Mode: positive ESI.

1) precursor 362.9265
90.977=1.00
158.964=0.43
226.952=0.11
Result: Likely salt cluster ion: C5H5O10Na6+. Retention time: 5.5 min.

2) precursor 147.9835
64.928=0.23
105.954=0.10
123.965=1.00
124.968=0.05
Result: Likely inorganic or metal-containing ion. Retention time: 5.5 min.

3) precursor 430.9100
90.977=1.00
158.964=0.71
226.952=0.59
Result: Likely inorganic or metal-containing ion. Retention time: 5.5 min.

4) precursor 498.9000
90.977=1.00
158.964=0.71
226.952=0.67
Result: Likely salt cluster ion: C7H3O10F6Na6+. Retention time: 5.5 min.

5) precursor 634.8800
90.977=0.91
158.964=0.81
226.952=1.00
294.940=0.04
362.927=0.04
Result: Likely inorganic or metal-containing ion. Retention time: 5.6 min.

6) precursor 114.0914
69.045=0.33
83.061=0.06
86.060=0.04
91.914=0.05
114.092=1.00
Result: Best ion formula, uncertain: C6H12NO+. Retention time: 5.7 min.

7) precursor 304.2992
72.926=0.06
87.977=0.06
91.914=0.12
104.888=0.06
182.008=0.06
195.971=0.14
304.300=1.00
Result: Best ion formula, uncertain: C21H38N+. Retention time: 5.7 min.

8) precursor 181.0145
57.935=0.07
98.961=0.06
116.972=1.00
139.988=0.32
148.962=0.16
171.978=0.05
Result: Likely inorganic or metal-containing ion. Retention time: 5.7 min.

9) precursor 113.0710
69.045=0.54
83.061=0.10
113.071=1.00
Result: Tentatively OCCn1ccnc1 or a related isomer (C5H8N2O, [M+H]+). Likely class: Azoles. Retention time: 5.7 min.
Peak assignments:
- 113.071 = C5H9N2O+ precursor
- 83.061 = C4H7N2+
- 69.045 = C3H5N2+
Structure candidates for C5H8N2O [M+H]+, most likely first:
- OCCn1ccnc1, p=0.35
- other, p=0.65

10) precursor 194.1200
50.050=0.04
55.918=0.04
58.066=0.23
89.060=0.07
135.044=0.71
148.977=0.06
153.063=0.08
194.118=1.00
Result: Ion C11H16NO2+, likely [M+H]+ of C11H15NO2; structure open. Retention time: 5.7 min.
Peak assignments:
- 194.118 = C11H16NO2+ precursor
- 135.044 = C8H7O2+
- 58.066 = C3H8N+
Structure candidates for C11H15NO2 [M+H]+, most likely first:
- Butyl 4-aminobenzoate, CCCCOC(=O)c1ccc(N)cc1, p=0.20
- pentyl pyridine-4-carboxylate, CCCCCOC(=O)c1ccncc1, p=0.04
- other, p=0.76

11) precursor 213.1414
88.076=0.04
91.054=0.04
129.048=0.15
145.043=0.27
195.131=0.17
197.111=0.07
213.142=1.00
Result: Mass differences fit H2O to 195.131. Retention time: 5.7 min.

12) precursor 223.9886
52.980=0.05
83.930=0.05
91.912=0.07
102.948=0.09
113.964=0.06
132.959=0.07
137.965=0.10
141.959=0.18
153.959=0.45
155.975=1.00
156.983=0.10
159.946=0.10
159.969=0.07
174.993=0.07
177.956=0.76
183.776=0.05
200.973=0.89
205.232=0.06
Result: Likely inorganic or metal-containing ion. Retention time: 5.8 min.

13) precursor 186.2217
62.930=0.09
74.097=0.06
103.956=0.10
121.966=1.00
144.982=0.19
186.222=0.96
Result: Best ion formula, uncertain: C12H28N+. Much of the strong signal is not assigned to this ion. Retention time: 5.8 min.

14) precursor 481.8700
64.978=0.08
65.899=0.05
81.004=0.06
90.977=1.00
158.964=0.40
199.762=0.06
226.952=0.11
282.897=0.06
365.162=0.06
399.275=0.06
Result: Likely inorganic or metal-containing ion. Retention time: 5.8 min.

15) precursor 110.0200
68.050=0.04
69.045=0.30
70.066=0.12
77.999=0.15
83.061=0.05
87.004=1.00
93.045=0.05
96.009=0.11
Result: Unknown. Retention time: 5.8 min.

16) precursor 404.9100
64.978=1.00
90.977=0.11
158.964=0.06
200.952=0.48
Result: Likely inorganic or metal-containing ion. Retention time: 5.8 min.

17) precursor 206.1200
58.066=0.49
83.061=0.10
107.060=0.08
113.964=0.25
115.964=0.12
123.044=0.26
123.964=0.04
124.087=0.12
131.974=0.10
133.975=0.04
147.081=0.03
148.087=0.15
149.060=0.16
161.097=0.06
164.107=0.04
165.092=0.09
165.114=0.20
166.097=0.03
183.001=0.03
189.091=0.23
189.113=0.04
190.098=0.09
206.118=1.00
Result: Unassigned. Retention time: 5.8 min.

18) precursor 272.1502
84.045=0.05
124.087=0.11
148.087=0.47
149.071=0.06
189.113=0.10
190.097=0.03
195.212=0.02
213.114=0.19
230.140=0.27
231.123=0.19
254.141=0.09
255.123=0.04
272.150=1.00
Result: Best ion formula, uncertain: C14H18N5O+. Another ion of the same compound would help confirm this. Retention time: 5.8 min.
Peak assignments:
- 272.150 = C14H18N5O+ precursor
- 255.123 = C14H15N4O+
- 254.141 = C14H16N5+
- 231.123 = C12H15N4O+
- 230.140 = C12H16N5+
- 213.114 = C12H13N4+
- 190.097 = C10H12N3O+
- 189.113 = C10H13N4+
- 149.071 = C8H9N2O+
- 148.087 = C8H10N3+
- 124.087 = C6H10N3+
- 84.045 = C4H6NO+

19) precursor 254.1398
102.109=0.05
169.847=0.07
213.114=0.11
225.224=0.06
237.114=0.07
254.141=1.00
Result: Composition C14H16N5+; not identified further. Retention time: 5.9 min.

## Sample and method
Mass spectrometer: Q Exactive
Study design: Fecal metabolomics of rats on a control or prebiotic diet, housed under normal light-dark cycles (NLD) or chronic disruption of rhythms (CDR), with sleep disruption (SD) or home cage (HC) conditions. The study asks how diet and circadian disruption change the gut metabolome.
Sample metadata: run type: blank
Study: ONR Primary - Rat - fecal
Accession: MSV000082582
